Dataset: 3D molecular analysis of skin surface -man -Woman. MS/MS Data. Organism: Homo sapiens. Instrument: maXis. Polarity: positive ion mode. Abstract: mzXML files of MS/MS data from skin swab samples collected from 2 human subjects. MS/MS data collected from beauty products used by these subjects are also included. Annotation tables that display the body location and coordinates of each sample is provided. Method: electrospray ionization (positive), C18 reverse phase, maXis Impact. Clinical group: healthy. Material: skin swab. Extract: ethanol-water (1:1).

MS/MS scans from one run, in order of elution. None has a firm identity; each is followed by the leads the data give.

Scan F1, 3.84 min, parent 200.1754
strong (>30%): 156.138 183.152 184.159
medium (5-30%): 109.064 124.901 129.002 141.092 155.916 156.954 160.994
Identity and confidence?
Best ion formula, uncertain: C10H22N3O+. Another ion of the same compound would help confirm this.

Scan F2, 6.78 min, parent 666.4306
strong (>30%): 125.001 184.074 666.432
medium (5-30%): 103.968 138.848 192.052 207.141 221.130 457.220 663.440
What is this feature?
Best ion formula, uncertain: C33H65NO10P+. (p = 0.56).
Assigned peaks: 125.001: C2H6O4P+; 192.052: C6H10NO6+; 457.220: C19H38O10P+; 666.432: C33H65NO10P+ (precursor)

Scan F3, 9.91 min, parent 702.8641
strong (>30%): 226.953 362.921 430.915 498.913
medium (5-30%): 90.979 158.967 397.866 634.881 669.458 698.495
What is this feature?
Likely salt cluster ion: C10H6O16F6Na9+. This scan alone may not settle the call. (p = 0.89)

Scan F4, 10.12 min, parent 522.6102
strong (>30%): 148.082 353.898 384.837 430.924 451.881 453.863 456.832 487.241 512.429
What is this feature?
Likely inorganic or metal-containing ion. (p = 0.65)
